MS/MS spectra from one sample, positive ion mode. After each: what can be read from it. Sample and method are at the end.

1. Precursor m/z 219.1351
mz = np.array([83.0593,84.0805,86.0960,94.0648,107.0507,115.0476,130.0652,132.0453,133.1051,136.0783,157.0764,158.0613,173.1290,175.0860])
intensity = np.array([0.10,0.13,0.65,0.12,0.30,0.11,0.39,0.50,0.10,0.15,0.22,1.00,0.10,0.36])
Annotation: The ion is C9H19N2O4+. This scan alone may not settle the call. Some main peaks are unassigned, so the spectrum may be mixed. RT 1.2 min.

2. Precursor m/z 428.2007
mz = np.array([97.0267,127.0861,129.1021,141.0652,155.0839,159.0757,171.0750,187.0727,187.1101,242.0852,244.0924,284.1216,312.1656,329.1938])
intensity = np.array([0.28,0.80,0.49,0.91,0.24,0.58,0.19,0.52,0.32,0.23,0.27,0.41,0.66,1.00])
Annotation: Low-mass fragments fit 159.0757 C6H11N2O3+, 141.0652 C6H9N2O2+. RT 1.2 min.

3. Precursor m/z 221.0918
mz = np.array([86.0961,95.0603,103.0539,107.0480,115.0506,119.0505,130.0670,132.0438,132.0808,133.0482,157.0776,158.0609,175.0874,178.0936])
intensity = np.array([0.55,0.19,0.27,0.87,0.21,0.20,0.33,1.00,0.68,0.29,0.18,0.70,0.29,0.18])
ion = ["","C5H7N2+ (C6H6O3 lost)","C8H7+ (C3H6N2O3 lost)","","C4H7N2O2+ (C7H6O lost)","","","C8H6NO+ (C3H7NO2 lost)","C9H10N+ (C2H3NO3 lost)","","","C10H8NO+ (CH5NO2 lost)","C10H11N2O+ (CH2O2 lost)",""]
Annotation: Likely formula C11H12N2O3 ([M+H]+, ion C11H13N2O3+). Estimated probability 0.76. RT 1.3 min.
Ranked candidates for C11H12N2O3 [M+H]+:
  0.22 2-hydroxy-tryptophan, NC(Cc1c(O)[nH]c2ccccc12)C(=O)O
  0.03 5-hydroxy-l-tryptophan, NC(Cc1c[nH]c2ccc(O)cc12)C(=O)O
  0.75 something else

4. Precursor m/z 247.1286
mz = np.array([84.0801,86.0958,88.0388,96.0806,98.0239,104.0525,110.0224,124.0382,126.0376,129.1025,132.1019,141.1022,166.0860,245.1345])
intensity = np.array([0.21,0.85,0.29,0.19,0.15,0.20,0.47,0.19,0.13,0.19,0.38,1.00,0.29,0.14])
ion = ["C5H10N+ (C5H9NO5 lost)","C5H12N+ (C5H7NO5 lost)","C3H6NO2+ (C7H13NO3 lost)","C6H10N+ (C4H9NO5 lost)","C4H4NO2+ (C6H15NO3 lost)","","","","","C6H13N2O+ (C4H6O4 lost)","C6H14NO2+ (C4H5NO3 lost)","C7H13N2O+ (C3H6O4 lost)","C9H12NO2+ (CH7NO3 lost)",""]
Annotation: Tentatively aspartylleucine, CC(C)CC(NC(=O)C(N)CC(=O)O)C(=O)O or a related isomer (C10H18N2O5, [M+H]+). Likely class: Carboxylic acids and derivatives. Estimated probability 0.56. RT 1.3 min.
Ranked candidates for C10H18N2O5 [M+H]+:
  0.56 aspartylleucine, CC(C)CC(NC(=O)C(N)CC(=O)O)C(=O)O
  0.04 Asp-Ile, CCC(C)C(NC(=O)C(N)CC(=O)O)C(=O)O
  0.40 something else

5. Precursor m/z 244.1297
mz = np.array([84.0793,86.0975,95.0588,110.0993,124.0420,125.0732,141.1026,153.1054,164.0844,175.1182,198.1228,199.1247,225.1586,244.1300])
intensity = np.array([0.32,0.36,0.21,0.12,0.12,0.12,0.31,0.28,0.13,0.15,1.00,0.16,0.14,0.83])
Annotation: Best ion formula, uncertain: C10H18N3O4+. RT 1.3 min.

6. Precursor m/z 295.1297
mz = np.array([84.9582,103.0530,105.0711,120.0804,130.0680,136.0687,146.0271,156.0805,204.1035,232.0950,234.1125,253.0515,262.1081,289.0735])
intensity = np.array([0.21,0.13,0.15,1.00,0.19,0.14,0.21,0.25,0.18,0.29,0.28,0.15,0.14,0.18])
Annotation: Best ion formula, uncertain: C14H19N2O5+. RT 1.3 min.

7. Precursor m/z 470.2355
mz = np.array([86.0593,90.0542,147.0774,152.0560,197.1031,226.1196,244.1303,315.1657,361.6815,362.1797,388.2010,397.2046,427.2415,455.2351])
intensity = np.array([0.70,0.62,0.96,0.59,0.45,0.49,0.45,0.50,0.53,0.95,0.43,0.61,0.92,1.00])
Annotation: Low-mass fragments fit 90.0542 C3H8NO2+, 86.0593 C4H8NO+. RT 1.3 min.

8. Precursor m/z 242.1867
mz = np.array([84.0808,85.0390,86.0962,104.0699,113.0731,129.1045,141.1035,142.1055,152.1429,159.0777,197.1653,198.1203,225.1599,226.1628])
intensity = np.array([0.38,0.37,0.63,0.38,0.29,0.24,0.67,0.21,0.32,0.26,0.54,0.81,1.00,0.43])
ion = ["C5H10N+ (C7H14N2O2 lost)","C3H5N2O+ (C9H19NO lost)","C5H12N+ (C7H12N2O2 lost)","C4H10NO2+ (C8H14N2 lost)","","","","","C10H18N+ (C2H6N2O2 lost)","","C11H21N2O+ (CH3NO lost)","","C12H21N2O2+ (NH3 lost)",""]
Annotation: Best ion formula, uncertain: C12H24N3O2+. This scan alone may not settle the call. Estimated probability 0.87. RT 1.3 min.
Ranked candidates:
  0.26 3-(4-aminobutyl)-6-(2-methylpropyl)piperazine-2,5-dione, CC(C)CC1NC(=O)C(CCCCN)NC1=O as [M+H]+
  0.04 3-(4-aminobutyl)-6-[(2S)-butan-2-yl]piperazine-2,5-dione, CCC(C)C1NC(=O)C(CCCCN)NC1=O as [M+H]+ (in silico)
  0.03 H-Lys-Leu-OH, CC(C)CC(NC(=O)C(N)CCCCN)C(=O)O as [M+H-H2O]+
  0.67 something else

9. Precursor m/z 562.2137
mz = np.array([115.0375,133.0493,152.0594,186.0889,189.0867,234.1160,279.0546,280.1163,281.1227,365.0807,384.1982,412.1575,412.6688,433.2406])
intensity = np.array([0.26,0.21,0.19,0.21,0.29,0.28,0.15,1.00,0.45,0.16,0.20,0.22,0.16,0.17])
ion = ["","C5H9O4+","","","","","C6H15O12+","C14H18NO5+","C11H21O8+","","","","",""]
Annotation: Best ion formula, uncertain: C24H36NO14+. This scan alone may not settle the call. Estimated probability 0.72. RT 1.3 min.

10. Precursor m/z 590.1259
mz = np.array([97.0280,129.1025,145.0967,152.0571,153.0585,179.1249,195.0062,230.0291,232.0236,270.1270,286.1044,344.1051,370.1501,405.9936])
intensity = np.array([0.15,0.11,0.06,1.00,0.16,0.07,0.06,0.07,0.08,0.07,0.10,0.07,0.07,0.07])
ion = ["C5H5O2+","C6H13N2O+","C6H13N2O2+","C5H6N5O+","","","","","","","","","",""]
Annotation: Likely formula C19H24N7O13P ([M+H]+, ion C19H25N7O13P+). Likely class: Purine nucleotides. Estimated probability 0.76. RT 1.4 min.
Ranked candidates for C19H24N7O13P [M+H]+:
  0.22 N=c1nc(O)c2ncn(C3OC(COP(=O)(O)OC4C(O)C(CO)OC4n4ccc(O)nc4=O)C(O)C3O)c2[nH]1
  0.15 Nc1nc2c(ncn2C2OC(CO)C(OP(=O)(O)OCC3OC(n4ccc(=O)[nH]c4=O)C(O)C3O)C2O)c(=O)[nH]1
  0.06 Nc1nc2c(ncn2C2OC(COP(=O)(O)OC3C(CO)OC(n4ccc(=O)[nH]c4=O)C3O)C(O)C2O)c(=O)[nH]1
  0.05 Nc1nc2c(ncn2C2OC(COP(=O)(O)OCC3OC(n4ccc(=O)[nH]c4=O)C(O)C3O)C(O)C2O)c(=O)[nH]1
  0.05 Nc1nc2c(ncn2C2OC(CO)C(OP(=O)(O)OC3C(O)C(CO)OC3n3ccc(=O)[nH]c3=O)C2O)c(=O)[nH]1
  0.47 something else

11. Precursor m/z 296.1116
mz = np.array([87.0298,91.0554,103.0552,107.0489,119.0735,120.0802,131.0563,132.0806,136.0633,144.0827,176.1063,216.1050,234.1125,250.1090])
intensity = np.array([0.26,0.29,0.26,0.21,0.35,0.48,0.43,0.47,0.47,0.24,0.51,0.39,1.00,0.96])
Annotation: The ion is C14H18NO6+. This scan alone may not settle the call. RT 1.4 min.

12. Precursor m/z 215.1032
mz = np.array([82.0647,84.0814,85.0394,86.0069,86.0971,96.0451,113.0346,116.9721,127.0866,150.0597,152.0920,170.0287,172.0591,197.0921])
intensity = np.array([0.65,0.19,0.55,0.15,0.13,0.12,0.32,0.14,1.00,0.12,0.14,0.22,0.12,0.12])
ion = ["C5H8N+ (C4H7NO4 lost)","C5H10N+ (C4H5NO4 lost)","C3H5N2O+ (C6H10O3 lost)","","C5H12N+ (C4H3NO4 lost)","C5H6NO+ (C4H9NO3 lost)","C4H5N2O2+ (C5H10O2 lost)","","C6H11N2O+ (C3H4O3 lost)","","","","","C9H13N2O3+ (H2O lost)"]
Annotation: Best ion formula, uncertain: C9H15N2O4+. Estimated probability 0.82. RT 1.4 min.

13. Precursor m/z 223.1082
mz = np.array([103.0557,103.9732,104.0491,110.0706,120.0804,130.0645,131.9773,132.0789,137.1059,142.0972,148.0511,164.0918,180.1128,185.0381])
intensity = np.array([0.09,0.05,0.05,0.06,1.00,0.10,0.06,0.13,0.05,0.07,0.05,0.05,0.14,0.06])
ion = ["","","C7H6N+ (C4H9NO3 lost)","","C8H10N+ (C3H5NO3 lost)","C9H8N+ (C2H7NO3 lost)","","","","","","","",""]
Annotation: Likely formula C11H14N2O3 ([M+H]+, ion C11H15N2O3+). Likely class: Carboxylic acids and derivatives. Estimated probability 0.84. RT 1.4 min.
Ranked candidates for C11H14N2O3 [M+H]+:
  0.10 Glycyl-phenylalanine, NCC(=O)NC(Cc1ccccc1)C(=O)O
  0.90 something else

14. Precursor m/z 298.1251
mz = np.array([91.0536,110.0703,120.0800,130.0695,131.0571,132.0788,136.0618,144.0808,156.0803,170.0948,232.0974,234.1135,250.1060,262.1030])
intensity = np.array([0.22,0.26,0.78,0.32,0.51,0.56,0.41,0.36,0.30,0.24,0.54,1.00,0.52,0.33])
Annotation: Best ion formula, uncertain: C18H20NOS+. This scan alone may not settle the call. Some main peaks are unassigned, so the spectrum may be mixed. RT 1.4 min.

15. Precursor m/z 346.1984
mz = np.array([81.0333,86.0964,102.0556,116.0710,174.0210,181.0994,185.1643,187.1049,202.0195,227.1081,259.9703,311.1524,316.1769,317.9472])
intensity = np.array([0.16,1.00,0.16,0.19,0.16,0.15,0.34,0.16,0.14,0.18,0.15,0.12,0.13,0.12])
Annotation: Best ion formula, uncertain: C15H28N3O6+. This scan alone may not settle the call. RT 1.4 min.

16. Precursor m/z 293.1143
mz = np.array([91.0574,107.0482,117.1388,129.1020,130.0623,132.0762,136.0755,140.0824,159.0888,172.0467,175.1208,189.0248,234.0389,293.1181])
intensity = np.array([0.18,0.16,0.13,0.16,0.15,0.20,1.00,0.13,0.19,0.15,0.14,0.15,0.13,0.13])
ion = ["","C7H7O+ (C7H10N2O4 lost)","","C6H13N2O+ (C8H4O4 lost)","","","C8H10NO+ (C6H7NO4 lost)","","","","","","C11H8NO5+ (C3H9N lost)",""]
Annotation: Likely formula C14H16N2O5 ([M+H]+, ion C14H17N2O5+). This scan alone may not settle the call. Estimated probability 0.73. RT 1.4 min.

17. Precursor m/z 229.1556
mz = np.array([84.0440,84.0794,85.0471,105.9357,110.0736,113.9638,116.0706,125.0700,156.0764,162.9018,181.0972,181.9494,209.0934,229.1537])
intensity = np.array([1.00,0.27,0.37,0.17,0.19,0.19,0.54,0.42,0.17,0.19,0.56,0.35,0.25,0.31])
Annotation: The ion is C11H21N2O3+. This scan alone may not settle the call. RT 1.5 min.

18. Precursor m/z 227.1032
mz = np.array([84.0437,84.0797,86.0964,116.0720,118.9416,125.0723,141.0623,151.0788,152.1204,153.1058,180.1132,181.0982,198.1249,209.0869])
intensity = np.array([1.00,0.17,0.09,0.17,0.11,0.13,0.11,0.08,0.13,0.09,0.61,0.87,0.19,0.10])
ion = ["C4H6NO+ (C6H9NO3 lost)","","C5H12N+ (C5H3NO4 lost)","","","","","","","","","C9H13N2O2+ (CH2O2 lost)","",""]
Annotation: Best ion formula, uncertain: C10H15N2O4+. Estimated probability 0.79. RT 1.5 min.

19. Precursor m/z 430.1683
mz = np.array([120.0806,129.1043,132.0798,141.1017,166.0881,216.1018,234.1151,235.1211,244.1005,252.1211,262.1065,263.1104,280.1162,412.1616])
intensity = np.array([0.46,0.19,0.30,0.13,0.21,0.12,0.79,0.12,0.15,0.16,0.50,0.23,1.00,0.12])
ion = ["C8H10N+","","C9H10N+","","","C13H14NO2+","","","","","C14H16NO4+ (C5H12O6 lost)","","C14H18NO5+ (C5H10O5 lost)","C19H26NO9+ (H2O lost)"]
Annotation: Likely formula C19H27NO10 ([M+H]+, ion C19H28NO10+). Estimated probability 0.89. RT 1.5 min.

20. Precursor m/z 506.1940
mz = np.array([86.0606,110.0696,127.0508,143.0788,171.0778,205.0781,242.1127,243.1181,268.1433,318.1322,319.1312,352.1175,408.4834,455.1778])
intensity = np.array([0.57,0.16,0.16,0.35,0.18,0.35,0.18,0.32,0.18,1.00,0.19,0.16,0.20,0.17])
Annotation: Low-mass fragments fit 86.0606 C4H8NO+. RT 1.5 min.

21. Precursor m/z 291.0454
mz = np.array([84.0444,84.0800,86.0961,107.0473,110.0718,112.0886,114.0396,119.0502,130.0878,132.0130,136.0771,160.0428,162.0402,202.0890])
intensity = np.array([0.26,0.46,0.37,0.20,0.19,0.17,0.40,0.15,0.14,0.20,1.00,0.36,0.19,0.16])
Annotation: Best ion formula, uncertain: C10H15N2O4S2+. This scan alone may not settle the call. RT 1.5 min.

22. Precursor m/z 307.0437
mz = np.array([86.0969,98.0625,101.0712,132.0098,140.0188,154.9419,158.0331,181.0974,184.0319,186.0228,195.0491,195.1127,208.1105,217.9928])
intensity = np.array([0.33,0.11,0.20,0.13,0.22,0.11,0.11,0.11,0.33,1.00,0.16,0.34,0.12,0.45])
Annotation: Low-mass fragments fit 101.0712 C4H9N2O+, 86.0969 C5H12N+. Often a marker: 86.0969 (leucine or isoleucine immonium); isomers are possible. RT 1.5 min.

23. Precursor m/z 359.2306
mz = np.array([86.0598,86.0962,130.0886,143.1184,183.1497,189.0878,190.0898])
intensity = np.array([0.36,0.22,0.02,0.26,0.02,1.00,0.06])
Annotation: Low-mass fragments fit 143.1184 C7H15N2O+, 86.0962 C5H12N+, 86.0598 C4H8NO+. Often a marker: 86.0962 (leucine or isoleucine immonium); isomers are possible. RT 1.5 min.

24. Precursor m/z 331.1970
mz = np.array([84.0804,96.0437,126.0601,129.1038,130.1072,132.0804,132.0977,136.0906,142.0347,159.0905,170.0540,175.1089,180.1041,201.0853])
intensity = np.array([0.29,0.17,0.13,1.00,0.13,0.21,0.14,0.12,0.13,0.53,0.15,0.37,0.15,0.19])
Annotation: Best ion formula, uncertain: C14H27N4O5+. This scan alone may not settle the call. RT 1.6 min.

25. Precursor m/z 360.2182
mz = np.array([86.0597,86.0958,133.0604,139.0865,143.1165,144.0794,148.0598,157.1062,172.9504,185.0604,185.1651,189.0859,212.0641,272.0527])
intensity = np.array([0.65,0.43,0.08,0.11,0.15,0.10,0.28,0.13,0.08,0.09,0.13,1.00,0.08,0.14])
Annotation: Best ion formula, uncertain: C21H30NO4+. This scan alone may not settle the call. Some main peaks are unassigned, so the spectrum may be mixed. RT 1.6 min.

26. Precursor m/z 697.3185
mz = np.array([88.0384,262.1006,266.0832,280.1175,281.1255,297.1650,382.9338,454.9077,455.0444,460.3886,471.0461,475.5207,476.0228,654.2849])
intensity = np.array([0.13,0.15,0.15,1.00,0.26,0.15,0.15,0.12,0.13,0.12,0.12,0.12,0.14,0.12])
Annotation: Low-mass fragments fit 88.0384 C3H6NO2+. RT 1.6 min.

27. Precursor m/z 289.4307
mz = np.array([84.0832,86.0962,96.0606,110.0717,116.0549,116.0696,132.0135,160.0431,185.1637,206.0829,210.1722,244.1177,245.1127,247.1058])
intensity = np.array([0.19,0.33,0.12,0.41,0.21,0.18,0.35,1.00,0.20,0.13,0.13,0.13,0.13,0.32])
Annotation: Low-mass fragments fit 86.0962 C5H12N+. Often a marker: 86.0962 (leucine or isoleucine immonium); isomers are possible. RT 1.7 min.

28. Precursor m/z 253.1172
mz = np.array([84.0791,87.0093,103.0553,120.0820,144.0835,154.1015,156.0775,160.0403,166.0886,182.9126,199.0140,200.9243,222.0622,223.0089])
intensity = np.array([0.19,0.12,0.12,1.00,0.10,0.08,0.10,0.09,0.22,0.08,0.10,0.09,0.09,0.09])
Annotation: The ion is C12H17N2O4+. This scan alone may not settle the call. RT 1.7 min.

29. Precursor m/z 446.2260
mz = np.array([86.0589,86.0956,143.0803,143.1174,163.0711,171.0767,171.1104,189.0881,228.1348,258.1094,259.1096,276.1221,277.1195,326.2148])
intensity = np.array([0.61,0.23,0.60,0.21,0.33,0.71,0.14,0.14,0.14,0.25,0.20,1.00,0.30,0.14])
ion = ["","C5H12N+","","C7H15N2O+","C5H11N2O4+","C7H11N2O3+","","","C10H18N3O3+","C10H16N3O5+ (C8H16N2O3 lost)","","C15H18NO4+ (C3H14N4O4 lost)","",""]
Annotation: Likely formula C18H31N5O8 ([M+H]+, ion C18H32N5O8+). This scan alone may not settle the call. Estimated probability 0.86. RT 1.7 min.

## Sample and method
Source given for the study: multiple bacteria species
Instrument: maXis
Preparation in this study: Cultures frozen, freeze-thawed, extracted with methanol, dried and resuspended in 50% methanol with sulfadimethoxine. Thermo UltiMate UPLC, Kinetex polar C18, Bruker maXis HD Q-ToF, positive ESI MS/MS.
Sample metadata: material: bacterial culture; extract: methanol; medium: fecal culture medium with bile salts; time: 72 h anaerobic incubation; method: polar C18 reverse phase, positive ESI, maXis Q-ToF; strain: Coprobacillus sp. D6 (29_1)
Data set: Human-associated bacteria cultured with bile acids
